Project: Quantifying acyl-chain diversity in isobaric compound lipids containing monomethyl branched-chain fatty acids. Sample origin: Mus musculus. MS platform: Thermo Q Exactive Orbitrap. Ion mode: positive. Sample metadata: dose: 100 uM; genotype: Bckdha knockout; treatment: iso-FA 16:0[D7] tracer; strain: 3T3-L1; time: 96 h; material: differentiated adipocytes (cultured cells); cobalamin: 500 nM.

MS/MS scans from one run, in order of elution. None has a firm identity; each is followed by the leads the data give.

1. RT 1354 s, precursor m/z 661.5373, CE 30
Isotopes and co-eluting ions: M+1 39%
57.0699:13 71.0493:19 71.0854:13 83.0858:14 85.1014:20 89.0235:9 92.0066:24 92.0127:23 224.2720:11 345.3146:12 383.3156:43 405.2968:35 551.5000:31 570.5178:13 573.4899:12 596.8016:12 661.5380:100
Likely formula C39H74O6 ([M+Na]+, ion C39H74NaO6+). Class: Glycerolipids. (p = 0.95).
Peak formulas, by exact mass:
- 57.0699 = C4H9+
- 71.0493 = C4H7O+
- 71.0854 = C5H11+
- 83.0858 = C6H11+
- 85.1014 = C6H13+
- 89.0235 = C3H5O3+
- 345.3146 = C24H41O+
- 383.3156 = C23H43O4+
- 405.2968 = C23H42NaO4+
- 661.5380 = C39H74NaO6+ precursor

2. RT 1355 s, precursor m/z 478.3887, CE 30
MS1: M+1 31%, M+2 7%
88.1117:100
Tentative composition C29H52NO4+. (p = 0.81).
Peak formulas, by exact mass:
- 88.1117 = C5H14N+

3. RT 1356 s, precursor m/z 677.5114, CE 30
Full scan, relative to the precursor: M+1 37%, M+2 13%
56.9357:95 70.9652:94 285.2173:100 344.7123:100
Composition C39H74KO6+; not identified further. Another ion of the same compound would help confirm this. Much of the strong signal is not assigned to this ion.

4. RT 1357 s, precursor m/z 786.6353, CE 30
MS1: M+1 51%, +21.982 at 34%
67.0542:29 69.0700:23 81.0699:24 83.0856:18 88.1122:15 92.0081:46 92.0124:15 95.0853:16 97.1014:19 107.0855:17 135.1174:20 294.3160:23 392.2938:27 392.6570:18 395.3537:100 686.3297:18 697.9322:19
Tentatively the lipid PE O-40:2 (C45H88NO7P, [M+H]+). (p = 0.58).
Peak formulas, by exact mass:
- 67.0542 = C5H7+
- 69.0700 = C5H9+
- 81.0699 = C6H9+
- 83.0856 = C6H11+
- 88.1122 = C5H14N+
- 95.0853 = C7H11+
- 97.1014 = C7H13+
- 107.0855 = C8H11+
- 135.1174 = C10H15+
- 392.2938 = C27H38NO+
- 395.3537 = C28H45N+•

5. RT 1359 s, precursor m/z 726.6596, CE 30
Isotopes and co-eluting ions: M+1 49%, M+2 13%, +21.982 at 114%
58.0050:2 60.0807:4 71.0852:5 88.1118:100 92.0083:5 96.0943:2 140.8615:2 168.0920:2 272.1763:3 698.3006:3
Tentative composition C44H88NO6+. (p = 0.82).
Peak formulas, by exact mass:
- 71.0852 = C5H11+
- 88.1118 = C5H14N+

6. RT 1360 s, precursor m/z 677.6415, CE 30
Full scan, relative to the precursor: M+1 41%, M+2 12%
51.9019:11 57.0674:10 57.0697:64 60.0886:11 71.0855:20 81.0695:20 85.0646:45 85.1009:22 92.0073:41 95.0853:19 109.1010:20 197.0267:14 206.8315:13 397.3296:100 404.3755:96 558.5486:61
By mass alone: 109.1010 C8H13+, 95.0853 C7H11+, 85.1009 C6H13+, 85.0646 C5H9O+, 81.0695 C6H9+, 71.0855 C5H11+, 57.0697 C4H9+.

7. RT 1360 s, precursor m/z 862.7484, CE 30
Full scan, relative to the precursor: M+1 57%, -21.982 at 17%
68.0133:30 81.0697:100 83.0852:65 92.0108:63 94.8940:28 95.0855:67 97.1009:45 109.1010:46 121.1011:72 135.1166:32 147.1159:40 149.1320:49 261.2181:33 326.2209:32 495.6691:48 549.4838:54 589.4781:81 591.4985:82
Composition C53H100NO7+; not identified further. Class: Glycerolipids. A better scan would help confirm this. (p = 0.93).
Peak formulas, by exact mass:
- 81.0697 = C6H9+
- 83.0852 = C6H11+
- 95.0855 = C7H11+
- 97.1009 = C7H13+
- 109.1010 = C8H13+
- 121.1011 = C9H13+
- 135.1166 = C10H15+
- 147.1159 = C11H15+
- 149.1320 = C11H17+
- 591.4985 = C37H67O5+

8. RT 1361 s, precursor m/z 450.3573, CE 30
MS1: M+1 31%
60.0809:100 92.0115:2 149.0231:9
Composition C27H48NO4+; not identified further. A better scan would help confirm this. (p = 0.95).
Peak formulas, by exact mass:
- 60.0809 = C3H10N+
- 149.0231 = C8H5O3+

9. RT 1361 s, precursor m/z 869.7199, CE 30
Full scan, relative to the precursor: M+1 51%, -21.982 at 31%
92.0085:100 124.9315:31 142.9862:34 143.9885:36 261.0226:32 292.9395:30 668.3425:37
Composition C53H98NaO7+; not identified further. Another ion of the same compound would help confirm this.

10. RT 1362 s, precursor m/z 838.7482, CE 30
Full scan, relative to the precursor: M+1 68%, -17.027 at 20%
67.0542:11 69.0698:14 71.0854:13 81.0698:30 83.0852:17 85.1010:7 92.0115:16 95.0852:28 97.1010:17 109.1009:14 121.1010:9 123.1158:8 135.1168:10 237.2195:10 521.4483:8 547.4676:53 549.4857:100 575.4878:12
Tentative composition C51H100NO7+.
Peak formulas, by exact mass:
- 67.0542 = C5H7+
- 69.0698 = C5H9+
- 71.0854 = C5H11+
- 81.0698 = C6H9+
- 83.0852 = C6H11+
- 85.1010 = C6H13+
- 95.0852 = C7H11+
- 97.1010 = C7H13+
- 109.1009 = C8H13+
- 121.1010 = C9H13+
- 123.1158 = C9H15+
- 135.1168 = C10H15+
- 549.4857 = C35H65O4+
- 575.4878 = C33H67O7+

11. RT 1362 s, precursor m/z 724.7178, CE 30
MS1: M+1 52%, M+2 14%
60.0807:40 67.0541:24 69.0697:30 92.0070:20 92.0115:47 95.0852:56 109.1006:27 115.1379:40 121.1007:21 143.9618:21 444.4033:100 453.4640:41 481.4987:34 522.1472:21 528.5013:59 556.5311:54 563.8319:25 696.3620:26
Tentative composition C46H94NO4+. (p = 0.61).
Peak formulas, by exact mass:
- 67.0541 = C5H7+
- 69.0697 = C5H9+
- 95.0852 = C7H11+
- 109.1006 = C8H13+
- 121.1007 = C9H13+
- 444.4033 = C26H54NO4+
- 453.4640 = C30H61O2+

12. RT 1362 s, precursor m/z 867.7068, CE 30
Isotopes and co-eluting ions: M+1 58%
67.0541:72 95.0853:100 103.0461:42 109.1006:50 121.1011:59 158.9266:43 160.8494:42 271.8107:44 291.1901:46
Tentative composition C53H96NaO7+.
Peak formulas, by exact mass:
- 67.0541 = C5H7+
- 95.0853 = C7H11+
- 109.1006 = C8H13+
- 121.1011 = C9H13+

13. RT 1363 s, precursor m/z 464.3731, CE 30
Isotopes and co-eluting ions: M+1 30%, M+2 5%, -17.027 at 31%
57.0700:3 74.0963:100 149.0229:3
Tentative composition C28H50NO4+. (p = 0.78).
Peak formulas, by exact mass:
- 74.0963 = C4H12N+

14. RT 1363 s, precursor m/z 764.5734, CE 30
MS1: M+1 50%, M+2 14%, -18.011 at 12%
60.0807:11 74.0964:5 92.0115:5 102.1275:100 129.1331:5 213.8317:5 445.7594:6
By mass alone: 102.1275 C6H16N+, 74.0964 C4H12N+, 60.0807 C3H10N+.

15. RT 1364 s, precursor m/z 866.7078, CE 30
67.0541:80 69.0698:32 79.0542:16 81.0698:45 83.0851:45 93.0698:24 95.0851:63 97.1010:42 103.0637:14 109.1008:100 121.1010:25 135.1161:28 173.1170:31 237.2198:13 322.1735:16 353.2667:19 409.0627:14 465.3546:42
By mass alone: 173.1170 C9H17O3+, 135.1161 C10H15+, 121.1010 C9H13+, 109.1008 C8H13+, 97.1010 C7H13+, 95.0851 C7H11+, 93.0698 C7H9+, 83.0851 C6H11+, 81.0698 C6H9+, 79.0542 C6H7+, 69.0698 C5H9+, 67.0541 C5H7+.
